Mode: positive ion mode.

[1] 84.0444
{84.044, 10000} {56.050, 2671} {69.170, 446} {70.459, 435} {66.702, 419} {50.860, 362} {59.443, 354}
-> C4H6NO+; most likely C4H5NO as [M+H]+. No structure assigned. A better scan would help confirm this. Retention time: 11.6 min.
Fragment ions: 84.044: C4H6NO+ precursor; 56.050: C3H6N+ (CO lost)
Ranked candidates for C4H5NO [M+H]+: 3-methylideneazetidin-2-one, C=C1CNC1=O, p=0.06; allyl isocyanate, C=CCN=C=O, p=0.03; 3-ethenylaziridin-2-one, C=CC1NC1=O, p=0.03; none of these, p=0.88

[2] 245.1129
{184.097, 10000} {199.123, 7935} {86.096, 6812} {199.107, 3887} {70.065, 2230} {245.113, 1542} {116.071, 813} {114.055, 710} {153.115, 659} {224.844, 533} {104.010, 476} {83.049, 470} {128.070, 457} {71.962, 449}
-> C10H17N2O5+; most likely C10H16N2O5 as [M+H]+. No structure assigned. Likely class: Carboxylic acids and derivatives. Retention time: 11.6 min.
Fragment ions: 245.113: C10H17N2O5+ precursor; 199.107: C9H15N2O3+ (CH2O2 lost); 184.097: C9H14NO3+ (CH3NO2 lost); 128.070: C6H10NO2+; 116.071: C5H10NO2+; 114.055: C5H8NO2+; 86.096: C5H12N+; 83.049: C5H7O+; 70.065: C4H8N+

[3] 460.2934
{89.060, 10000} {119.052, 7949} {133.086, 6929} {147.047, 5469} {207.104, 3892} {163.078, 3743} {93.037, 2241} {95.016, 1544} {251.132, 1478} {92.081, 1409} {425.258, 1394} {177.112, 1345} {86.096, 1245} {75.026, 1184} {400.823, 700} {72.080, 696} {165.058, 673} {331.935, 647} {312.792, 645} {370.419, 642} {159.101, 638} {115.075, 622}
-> Precursor loses H2O + NH3 to 425.258. Low-mass fragments fit 133.086 C6H13O3+, 89.060 C4H9O2+, 86.096 C5H12N+, 72.080 C4H10N+. Often a marker: 133.086 (polyethylene glycol unit), 89.060 (polyethylene glycol unit); isomers are possible. Retention time: 11.7 min.

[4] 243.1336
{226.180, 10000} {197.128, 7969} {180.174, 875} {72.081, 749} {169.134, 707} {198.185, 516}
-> C11H19N2O4+; most likely C11H18N2O4 as [M+H]+. No structure assigned. Much of the strong signal is not assigned to this ion. Retention time: 11.8 min.

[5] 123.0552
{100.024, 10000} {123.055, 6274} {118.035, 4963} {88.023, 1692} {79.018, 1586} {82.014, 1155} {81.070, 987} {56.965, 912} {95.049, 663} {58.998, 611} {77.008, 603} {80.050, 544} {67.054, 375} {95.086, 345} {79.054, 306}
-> Ion formula probably C6H7N2O+. Much of the strong signal is not assigned to this ion. Retention time: 11.9 min.

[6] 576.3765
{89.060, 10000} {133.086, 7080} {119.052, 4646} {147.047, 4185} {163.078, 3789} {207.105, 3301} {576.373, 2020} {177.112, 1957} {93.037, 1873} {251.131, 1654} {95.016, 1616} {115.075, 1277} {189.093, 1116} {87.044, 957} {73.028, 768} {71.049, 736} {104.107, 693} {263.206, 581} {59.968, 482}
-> Low-mass fragments fit 133.086 C6H13O3+, 115.075 C6H11O2+, 104.107 C5H14NO+, 89.060 C4H9O2+, 87.044 C4H7O2+, 73.028 C3H5O2+, 71.049 C4H7O+. Often a marker: 133.086 (polyethylene glycol unit), 89.060 (polyethylene glycol unit); isomers are possible. Retention time: 12.0 min.

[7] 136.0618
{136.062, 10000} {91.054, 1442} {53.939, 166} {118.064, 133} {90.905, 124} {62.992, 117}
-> Ion formula probably C5H6N5+. Retention time: 12.0 min.

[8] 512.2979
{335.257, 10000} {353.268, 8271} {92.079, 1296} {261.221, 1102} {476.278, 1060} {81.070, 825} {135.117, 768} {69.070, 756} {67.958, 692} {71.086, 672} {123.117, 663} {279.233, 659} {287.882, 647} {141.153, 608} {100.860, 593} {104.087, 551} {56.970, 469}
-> Tentatively the lipid LPE 18:1;O2 (C23H46NO9P, [M+H]+). Retention time: 12.0 min.
Fragment ions: 476.278: C23H43NO7P+ (2 H2O lost); 353.268: C21H37O4+; 335.257: C21H35O3+; 261.221: C18H29O+; 135.117: C10H15+; 123.117: C9H15+; 81.070: C6H9+; 71.086: C5H11+; 69.070: C5H9+

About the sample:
Source: Homo sapiens
Sample: method: LC-MS/MS positive, data-dependent MS2 setting IE1; material: vaginal fluid
Dataset: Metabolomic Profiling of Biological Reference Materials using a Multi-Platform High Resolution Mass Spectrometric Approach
